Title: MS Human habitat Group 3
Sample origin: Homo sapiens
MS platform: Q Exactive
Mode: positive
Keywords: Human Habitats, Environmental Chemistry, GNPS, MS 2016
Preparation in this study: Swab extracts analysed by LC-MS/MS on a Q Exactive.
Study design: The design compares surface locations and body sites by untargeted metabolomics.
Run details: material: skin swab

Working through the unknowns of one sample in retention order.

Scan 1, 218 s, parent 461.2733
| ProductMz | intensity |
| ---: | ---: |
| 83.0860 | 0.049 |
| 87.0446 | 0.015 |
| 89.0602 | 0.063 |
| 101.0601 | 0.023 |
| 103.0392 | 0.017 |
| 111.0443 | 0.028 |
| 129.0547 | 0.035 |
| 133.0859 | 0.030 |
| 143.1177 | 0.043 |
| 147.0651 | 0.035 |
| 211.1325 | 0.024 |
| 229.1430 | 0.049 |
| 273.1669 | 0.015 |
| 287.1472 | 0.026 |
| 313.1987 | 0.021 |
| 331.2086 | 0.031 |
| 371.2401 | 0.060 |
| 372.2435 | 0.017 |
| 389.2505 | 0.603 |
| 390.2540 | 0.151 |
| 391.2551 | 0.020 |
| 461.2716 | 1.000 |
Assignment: Best ion formula, uncertain: C21H42NaO9+. A better scan would help confirm this. (p = 0.68).
Ranked candidates for C21H42O9 [M+Na]+: 0.24 CCCCCCOCCOCCOCCOCCOCCOCCOCCC(=O)O; 0.11 CC(O)COC(C)COC(C)COC(C)COC(C)COC(C)COCCC(=O)O; 0.65 none of these

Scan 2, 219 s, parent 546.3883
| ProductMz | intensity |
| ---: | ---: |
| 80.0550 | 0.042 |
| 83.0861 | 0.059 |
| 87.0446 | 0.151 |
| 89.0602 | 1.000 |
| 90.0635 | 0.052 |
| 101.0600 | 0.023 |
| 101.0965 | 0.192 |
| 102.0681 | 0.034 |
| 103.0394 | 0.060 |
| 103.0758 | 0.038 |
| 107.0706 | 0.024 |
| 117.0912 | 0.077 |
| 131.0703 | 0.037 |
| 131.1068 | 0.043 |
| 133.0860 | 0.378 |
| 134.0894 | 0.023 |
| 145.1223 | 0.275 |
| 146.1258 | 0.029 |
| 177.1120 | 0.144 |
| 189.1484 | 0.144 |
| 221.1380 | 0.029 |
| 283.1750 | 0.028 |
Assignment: Fragments with one fitting formula: 117.0912 C6H13O2+, 103.0394 C4H7O3+, 101.0965 C6H13O+, 89.0602 C4H9O2+, 87.0446 C4H7O2+, 83.0861 C6H11+. Often a marker: 89.0602 (polyethylene glycol unit); isomers are possible.

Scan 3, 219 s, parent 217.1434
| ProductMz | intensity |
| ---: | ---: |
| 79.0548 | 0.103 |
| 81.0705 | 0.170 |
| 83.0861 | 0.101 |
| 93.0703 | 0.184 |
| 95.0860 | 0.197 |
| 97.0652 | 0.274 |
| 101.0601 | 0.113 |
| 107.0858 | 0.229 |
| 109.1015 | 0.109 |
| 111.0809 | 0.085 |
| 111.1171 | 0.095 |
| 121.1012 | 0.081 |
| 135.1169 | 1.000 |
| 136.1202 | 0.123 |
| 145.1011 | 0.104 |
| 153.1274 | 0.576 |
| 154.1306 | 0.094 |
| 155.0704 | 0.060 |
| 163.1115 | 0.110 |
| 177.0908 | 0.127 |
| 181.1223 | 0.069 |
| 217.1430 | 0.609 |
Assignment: Mass differences fit 3 H2O to 163.1115, CH2O2 + H2O to 153.1274. [M+H]+ of C11H20O4, probably Undecanedioic acid, O=C(O)CCCCCCCCCC(=O)O. Likely class: Fatty Acyls. (p = 0.76).
Ranked candidates for C11H20O4 [M+H]+: 0.76 Undecanedioic acid, O=C(O)CCCCCCCCCC(=O)O; 0.24 none of these

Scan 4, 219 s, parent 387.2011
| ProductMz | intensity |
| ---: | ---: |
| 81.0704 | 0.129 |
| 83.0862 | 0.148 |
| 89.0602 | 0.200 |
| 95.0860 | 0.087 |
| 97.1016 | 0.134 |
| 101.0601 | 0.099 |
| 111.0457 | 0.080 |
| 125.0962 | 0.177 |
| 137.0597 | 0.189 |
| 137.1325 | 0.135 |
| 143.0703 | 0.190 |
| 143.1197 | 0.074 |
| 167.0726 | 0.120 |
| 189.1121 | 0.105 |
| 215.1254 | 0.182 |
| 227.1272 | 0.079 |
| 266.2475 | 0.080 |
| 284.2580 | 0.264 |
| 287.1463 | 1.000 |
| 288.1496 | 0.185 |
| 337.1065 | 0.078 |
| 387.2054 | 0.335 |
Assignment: Best ion formula, uncertain: C19H31O8+. A better scan would help confirm this.

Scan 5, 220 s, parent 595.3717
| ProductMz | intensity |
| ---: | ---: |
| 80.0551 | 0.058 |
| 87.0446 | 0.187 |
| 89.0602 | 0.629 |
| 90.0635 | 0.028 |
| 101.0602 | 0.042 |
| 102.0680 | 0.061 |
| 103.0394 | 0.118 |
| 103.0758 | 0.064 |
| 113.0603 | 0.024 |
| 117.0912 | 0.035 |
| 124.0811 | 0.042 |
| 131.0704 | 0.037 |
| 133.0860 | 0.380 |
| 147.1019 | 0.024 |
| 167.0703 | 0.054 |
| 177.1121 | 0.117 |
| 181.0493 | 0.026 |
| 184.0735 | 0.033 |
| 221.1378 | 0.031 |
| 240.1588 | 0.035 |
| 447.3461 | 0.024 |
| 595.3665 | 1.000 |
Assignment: Fragments with one fitting formula: 131.0704 C6H11O3+, 117.0912 C6H13O2+, 103.0758 C5H11O2+, 103.0394 C4H7O3+, 101.0602 C5H9O2+, 89.0602 C4H9O2+, 87.0446 C4H7O2+. Often a marker: 89.0602 (polyethylene glycol unit); isomers are possible.

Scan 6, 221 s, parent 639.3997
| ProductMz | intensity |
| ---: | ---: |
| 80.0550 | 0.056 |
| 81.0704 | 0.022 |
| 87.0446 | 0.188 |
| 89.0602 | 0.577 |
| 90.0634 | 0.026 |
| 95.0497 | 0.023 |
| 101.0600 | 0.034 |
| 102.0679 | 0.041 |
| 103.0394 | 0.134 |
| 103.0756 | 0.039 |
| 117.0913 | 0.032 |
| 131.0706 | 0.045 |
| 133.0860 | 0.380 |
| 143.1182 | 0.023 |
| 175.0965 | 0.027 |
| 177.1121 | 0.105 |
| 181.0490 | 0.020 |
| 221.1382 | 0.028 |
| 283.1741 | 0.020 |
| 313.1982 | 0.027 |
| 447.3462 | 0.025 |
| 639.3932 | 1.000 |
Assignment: Fragments with one fitting formula: 131.0706 C6H11O3+, 117.0913 C6H13O2+, 103.0756 C5H11O2+, 103.0394 C4H7O3+, 101.0600 C5H9O2+, 89.0602 C4H9O2+, 87.0446 C4H7O2+. Often a marker: 89.0602 (polyethylene glycol unit); isomers are possible.

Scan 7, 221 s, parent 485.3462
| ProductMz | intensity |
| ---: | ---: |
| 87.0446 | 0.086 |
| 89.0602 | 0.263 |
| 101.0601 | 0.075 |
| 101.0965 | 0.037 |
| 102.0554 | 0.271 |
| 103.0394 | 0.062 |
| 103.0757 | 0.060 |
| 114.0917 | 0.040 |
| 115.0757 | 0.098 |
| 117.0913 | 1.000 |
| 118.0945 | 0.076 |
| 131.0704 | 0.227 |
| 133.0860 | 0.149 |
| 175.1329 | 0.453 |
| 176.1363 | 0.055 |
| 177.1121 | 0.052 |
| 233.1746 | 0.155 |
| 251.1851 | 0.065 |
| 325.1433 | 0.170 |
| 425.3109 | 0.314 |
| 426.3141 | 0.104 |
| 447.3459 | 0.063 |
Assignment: Fragments with one fitting formula: 131.0704 C6H11O3+, 117.0913 C6H13O2+, 115.0757 C6H11O2+, 103.0394 C4H7O3+, 102.0554 C4H8NO2+, 101.0601 C5H9O2+, 89.0602 C4H9O2+, 87.0446 C4H7O2+. Often a marker: 89.0602 (polyethylene glycol unit); isomers are possible.

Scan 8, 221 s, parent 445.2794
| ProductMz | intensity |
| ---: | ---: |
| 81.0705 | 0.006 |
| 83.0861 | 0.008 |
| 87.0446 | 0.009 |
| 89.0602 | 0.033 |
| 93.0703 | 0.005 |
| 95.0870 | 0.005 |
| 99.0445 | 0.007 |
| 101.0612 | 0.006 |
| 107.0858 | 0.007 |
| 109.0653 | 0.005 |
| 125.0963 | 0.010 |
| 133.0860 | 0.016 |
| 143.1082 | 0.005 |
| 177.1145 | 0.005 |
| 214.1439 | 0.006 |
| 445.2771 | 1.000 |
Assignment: Formula candidates: C23H41O8+ 0.70. Top candidate: [M+H]+ of C23H40O8. If C23H41O8+: assigned ions: 125.0963 C8H13O+, 89.0602 C4H9O2+, 87.0446 C4H7O2+.

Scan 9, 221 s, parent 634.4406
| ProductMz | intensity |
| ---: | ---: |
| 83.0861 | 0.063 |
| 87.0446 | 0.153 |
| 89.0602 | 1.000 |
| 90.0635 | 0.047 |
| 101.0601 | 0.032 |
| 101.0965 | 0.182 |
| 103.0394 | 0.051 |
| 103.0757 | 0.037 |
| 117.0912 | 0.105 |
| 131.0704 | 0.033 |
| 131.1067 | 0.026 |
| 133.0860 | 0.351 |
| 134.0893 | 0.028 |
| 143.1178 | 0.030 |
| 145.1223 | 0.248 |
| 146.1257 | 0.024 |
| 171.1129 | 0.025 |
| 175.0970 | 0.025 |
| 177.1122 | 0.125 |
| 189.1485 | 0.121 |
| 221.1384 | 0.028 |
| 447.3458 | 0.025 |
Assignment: Fragments with one fitting formula: 117.0912 C6H13O2+, 103.0394 C4H7O3+, 101.0965 C6H13O+, 89.0602 C4H9O2+, 87.0446 C4H7O2+, 83.0861 C6H11+. Often a marker: 89.0602 (polyethylene glycol unit); isomers are possible.

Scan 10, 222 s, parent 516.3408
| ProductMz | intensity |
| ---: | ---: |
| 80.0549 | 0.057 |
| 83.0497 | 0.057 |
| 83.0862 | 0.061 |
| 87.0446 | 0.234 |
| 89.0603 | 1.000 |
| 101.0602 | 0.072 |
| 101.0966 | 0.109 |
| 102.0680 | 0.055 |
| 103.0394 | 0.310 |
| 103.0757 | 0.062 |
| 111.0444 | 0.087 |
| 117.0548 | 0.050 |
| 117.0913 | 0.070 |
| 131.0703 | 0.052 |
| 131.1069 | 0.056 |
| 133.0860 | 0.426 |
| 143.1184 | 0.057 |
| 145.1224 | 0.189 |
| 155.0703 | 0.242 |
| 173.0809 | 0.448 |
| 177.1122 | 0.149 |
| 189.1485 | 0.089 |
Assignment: Fragments with one fitting formula: 145.1224 C8H17O2+, 117.0913 C6H13O2+, 111.0444 C6H7O2+, 103.0394 C4H7O3+, 101.0966 C6H13O+, 101.0602 C5H9O2+, 89.0603 C4H9O2+, 87.0446 C4H7O2+. Often a marker: 89.0603 (polyethylene glycol unit); isomers are possible.

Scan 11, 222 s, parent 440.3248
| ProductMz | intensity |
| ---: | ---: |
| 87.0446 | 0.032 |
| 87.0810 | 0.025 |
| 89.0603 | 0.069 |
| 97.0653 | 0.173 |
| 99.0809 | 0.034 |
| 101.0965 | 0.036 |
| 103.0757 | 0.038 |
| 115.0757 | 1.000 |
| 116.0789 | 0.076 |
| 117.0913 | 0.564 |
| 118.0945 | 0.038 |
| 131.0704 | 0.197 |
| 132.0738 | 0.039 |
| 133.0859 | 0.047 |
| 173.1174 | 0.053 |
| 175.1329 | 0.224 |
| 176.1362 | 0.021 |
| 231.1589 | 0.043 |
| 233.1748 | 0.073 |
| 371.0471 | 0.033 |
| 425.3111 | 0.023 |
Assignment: Fragments with one fitting formula: 131.0704 C6H11O3+, 117.0913 C6H13O2+, 115.0757 C6H11O2+, 97.0653 C6H9O+, 89.0603 C4H9O2+.

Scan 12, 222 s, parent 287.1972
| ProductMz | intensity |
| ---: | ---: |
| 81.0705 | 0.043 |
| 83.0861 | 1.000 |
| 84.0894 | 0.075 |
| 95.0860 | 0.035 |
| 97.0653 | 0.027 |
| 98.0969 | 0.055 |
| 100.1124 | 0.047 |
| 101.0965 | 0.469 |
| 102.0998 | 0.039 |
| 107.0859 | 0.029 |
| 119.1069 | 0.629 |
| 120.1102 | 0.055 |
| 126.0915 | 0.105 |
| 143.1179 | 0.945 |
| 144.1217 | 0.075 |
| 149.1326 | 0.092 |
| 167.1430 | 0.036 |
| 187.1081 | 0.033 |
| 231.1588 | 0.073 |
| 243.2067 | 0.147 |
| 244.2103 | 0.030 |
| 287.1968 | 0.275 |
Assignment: C14H27N2O4+; most likely C14H26N2O4 as [M+H]+. No structure assigned. (p = 0.71)

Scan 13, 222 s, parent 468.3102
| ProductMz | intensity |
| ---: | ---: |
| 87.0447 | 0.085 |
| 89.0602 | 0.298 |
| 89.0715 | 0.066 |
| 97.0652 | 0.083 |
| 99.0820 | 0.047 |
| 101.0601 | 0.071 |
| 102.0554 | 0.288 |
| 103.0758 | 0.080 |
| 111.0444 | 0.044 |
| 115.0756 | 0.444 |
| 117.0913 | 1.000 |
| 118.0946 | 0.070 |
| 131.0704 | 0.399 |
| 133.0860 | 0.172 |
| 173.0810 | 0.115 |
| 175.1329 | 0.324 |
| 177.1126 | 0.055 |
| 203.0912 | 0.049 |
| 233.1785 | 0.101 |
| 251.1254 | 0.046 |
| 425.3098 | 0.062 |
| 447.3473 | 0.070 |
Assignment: Fragments with one fitting formula: 131.0704 C6H11O3+, 117.0913 C6H13O2+, 115.0756 C6H11O2+, 103.0758 C5H11O2+, 102.0554 C4H8NO2+, 97.0652 C6H9O+, 89.0602 C4H9O2+, 87.0447 C4H7O2+. Often a marker: 89.0602 (polyethylene glycol unit); isomers are possible.

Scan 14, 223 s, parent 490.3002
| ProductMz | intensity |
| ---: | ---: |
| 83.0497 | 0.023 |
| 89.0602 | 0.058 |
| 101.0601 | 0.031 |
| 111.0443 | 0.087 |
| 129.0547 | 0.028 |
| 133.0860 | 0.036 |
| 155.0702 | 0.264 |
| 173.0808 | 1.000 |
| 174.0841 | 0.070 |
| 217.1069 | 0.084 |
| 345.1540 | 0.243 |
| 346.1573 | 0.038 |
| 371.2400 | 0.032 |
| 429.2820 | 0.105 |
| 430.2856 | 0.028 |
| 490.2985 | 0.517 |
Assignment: Fragments with one fitting formula: 111.0443 C6H7O2+, 89.0602 C4H9O2+.

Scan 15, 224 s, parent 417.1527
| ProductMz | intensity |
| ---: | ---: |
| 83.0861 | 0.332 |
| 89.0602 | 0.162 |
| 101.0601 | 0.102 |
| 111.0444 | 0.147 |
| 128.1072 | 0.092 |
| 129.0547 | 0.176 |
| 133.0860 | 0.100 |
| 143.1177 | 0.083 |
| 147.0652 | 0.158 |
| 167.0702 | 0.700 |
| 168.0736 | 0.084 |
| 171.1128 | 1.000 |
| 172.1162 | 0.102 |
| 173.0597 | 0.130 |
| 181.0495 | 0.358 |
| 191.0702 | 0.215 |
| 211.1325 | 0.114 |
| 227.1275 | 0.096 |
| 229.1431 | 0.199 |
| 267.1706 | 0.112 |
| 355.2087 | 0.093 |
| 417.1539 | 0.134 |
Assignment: Best ion formula, uncertain: C22H25O8+. A better scan would help confirm this. (p = 0.80)
